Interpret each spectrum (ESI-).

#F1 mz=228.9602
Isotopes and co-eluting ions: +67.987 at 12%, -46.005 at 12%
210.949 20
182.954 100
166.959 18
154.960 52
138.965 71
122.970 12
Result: Likely inorganic or metal-containing ion. RT 13.6 min. Energy setting: 35.

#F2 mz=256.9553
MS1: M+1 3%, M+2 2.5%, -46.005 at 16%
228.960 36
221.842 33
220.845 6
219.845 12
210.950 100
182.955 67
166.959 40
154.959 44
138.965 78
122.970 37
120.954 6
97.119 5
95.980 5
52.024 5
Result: Likely inorganic or metal-containing ion. RT 13.6 min. Energy setting: 35.

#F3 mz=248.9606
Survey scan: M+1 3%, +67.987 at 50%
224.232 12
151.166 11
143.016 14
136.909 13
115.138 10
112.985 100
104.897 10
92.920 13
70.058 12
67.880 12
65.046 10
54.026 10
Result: Likely inorganic or metal-containing ion. This scan alone may not settle the call. RT 13.6 min. Energy setting: 35.

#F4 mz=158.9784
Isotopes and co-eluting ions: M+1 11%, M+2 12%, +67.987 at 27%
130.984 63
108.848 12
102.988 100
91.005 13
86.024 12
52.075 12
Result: Probably not a sample metabolite as such: magnesium adduct ion, MgC3H3O6-. This scan alone may not settle the call. RT 13.6 min. Energy setting: 35.

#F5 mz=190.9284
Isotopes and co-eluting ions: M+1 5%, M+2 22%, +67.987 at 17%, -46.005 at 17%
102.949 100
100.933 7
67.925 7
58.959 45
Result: Likely inorganic or metal-containing ion. RT 13.6 min. Energy setting: 35.

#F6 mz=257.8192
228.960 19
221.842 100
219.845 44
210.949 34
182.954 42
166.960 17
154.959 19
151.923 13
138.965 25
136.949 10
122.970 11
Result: Likely inorganic or metal-containing ion. RT 13.6 min. Energy setting: 35.

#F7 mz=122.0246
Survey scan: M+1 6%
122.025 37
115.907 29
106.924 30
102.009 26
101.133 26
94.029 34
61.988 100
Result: Ion formula probably C6H4NO2-. This scan alone may not settle the call. Some main peaks are unassigned, so the spectrum may be mixed. RT 13.6 min. Energy setting: 35.

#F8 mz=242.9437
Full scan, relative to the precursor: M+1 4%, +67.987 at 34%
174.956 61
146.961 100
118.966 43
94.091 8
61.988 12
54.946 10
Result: Likely inorganic or metal-containing ion. This scan alone may not settle the call. RT 13.6 min. Energy setting: 35.

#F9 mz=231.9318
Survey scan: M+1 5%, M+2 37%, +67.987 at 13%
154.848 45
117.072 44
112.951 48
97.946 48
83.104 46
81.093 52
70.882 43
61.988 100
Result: Likely inorganic or metal-containing ion. This scan alone may not settle the call. RT 13.6 min. Energy setting: 35.

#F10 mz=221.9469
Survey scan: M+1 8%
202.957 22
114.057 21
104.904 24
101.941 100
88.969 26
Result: Likely inorganic or metal-containing ion. RT 13.6 min. Energy setting: 35.

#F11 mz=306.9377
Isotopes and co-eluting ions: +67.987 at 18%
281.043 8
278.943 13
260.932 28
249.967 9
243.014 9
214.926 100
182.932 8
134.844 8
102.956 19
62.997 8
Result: Likely inorganic or metal-containing ion. RT 13.6 min. Energy setting: 35.

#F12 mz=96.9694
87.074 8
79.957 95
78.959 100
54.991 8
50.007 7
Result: Likely inorganic or metal-containing ion. The spectrum may be mixed. RT 13.6 min. Energy setting: 35.

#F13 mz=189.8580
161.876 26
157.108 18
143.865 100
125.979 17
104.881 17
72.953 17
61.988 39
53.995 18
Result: Likely inorganic or metal-containing ion. This scan alone may not settle the call. RT 13.6 min. Energy setting: 35.

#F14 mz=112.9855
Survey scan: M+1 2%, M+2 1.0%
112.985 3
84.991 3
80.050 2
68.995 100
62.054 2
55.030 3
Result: [M-H]- of C2HF3O2; best candidate, uncertain: Trifluoroacetic acid, O=C(O)C(F)(F)F. RT 13.7 min. Energy setting: 35.
Peak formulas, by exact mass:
- 112.985 = precursor
- 68.995 = CF3- (loss of CO2)
Structure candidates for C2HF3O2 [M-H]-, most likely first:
- 0.60 Trifluoroacetic acid, O=C(O)C(F)(F)F
- 0.40 none of these

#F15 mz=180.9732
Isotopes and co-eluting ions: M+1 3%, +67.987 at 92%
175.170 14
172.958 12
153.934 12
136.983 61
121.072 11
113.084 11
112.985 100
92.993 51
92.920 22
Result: Likely Trifluoroacetic acid, O=C(O)C(F)(F)F (C2HF3O2, [M-H+HCOONa]-). Another ion of the same compound would help confirm this. RT 13.7 min. Energy setting: 35.
Peak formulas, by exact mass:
- 136.983 = C2HF3NaO2- (loss of CO2)
- 112.985 = C2F3O2- (loss of CHNaO2)

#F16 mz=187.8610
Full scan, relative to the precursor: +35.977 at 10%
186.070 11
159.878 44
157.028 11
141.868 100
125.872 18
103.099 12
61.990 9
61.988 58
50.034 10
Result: Likely inorganic or metal-containing ion. RT 13.7 min. Energy setting: 35.

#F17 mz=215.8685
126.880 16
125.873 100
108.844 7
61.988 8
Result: Likely inorganic or metal-containing ion. RT 13.7 min. Energy setting: 35.

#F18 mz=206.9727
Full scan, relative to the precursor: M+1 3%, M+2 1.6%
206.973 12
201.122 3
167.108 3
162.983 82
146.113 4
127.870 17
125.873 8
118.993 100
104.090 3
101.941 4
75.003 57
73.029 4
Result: Likely inorganic or metal-containing ion. RT 13.7 min. Energy setting: 35.

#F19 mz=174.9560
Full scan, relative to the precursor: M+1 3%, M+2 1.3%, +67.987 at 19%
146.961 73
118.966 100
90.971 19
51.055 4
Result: Probably not a sample metabolite as such: calcium adduct ion, CaC3H3O6-. RT 13.7 min. Energy setting: 35.

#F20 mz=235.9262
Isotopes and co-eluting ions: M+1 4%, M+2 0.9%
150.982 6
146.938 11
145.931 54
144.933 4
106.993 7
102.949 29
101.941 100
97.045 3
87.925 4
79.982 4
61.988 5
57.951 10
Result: Likely inorganic or metal-containing ion. RT 13.7 min. Energy setting: 35.

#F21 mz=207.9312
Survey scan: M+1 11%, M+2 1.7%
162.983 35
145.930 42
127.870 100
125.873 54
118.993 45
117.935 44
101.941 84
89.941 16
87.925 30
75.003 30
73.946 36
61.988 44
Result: Likely inorganic or metal-containing ion. RT 13.7 min. Energy setting: 35.

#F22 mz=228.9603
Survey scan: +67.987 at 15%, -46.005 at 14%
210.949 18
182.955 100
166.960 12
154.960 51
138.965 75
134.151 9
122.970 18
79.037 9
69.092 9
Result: Likely inorganic or metal-containing ion. RT 13.7 min. Energy setting: 35.

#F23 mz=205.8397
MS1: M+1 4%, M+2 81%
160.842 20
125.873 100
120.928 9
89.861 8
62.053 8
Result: Likely inorganic or metal-containing ion. This scan alone may not settle the call. RT 13.7 min. Energy setting: 35.

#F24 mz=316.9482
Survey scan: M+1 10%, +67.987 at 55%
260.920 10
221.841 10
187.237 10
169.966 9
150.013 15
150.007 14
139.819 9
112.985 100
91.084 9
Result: Likely inorganic or metal-containing ion. RT 13.7 min. Energy setting: 35.

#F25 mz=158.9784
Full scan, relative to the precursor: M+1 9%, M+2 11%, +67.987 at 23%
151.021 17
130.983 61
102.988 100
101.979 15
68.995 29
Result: Probably not a sample metabolite as such: magnesium adduct ion, MgC3H3O6-. This scan alone may not settle the call. RT 13.7 min. Energy setting: 35.

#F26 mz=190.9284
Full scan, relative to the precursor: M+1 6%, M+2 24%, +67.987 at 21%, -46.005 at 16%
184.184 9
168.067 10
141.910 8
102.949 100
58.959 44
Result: Likely inorganic or metal-containing ion. RT 13.7 min. Energy setting: 35.

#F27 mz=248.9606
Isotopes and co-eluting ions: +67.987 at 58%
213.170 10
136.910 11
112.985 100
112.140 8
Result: Likely inorganic or metal-containing ion. RT 13.7 min. Energy setting: 35.

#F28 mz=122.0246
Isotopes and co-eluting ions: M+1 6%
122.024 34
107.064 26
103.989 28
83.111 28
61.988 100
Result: Ion formula probably C6H4NO2-. This scan alone may not settle the call. Some main peaks are unassigned, so the spectrum may be mixed. RT 13.7 min. Energy setting: 35.

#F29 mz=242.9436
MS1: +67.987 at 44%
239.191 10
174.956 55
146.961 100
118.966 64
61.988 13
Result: Likely inorganic or metal-containing ion. This scan alone may not settle the call. RT 13.7 min. Energy setting: 35.

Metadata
Organism or sample type: Vibrio cholerae
Acquired on: Thermo Fusion Orbitrap
Method: rp neg
Strain: N16961 background
Material: bacterial cells
Sample: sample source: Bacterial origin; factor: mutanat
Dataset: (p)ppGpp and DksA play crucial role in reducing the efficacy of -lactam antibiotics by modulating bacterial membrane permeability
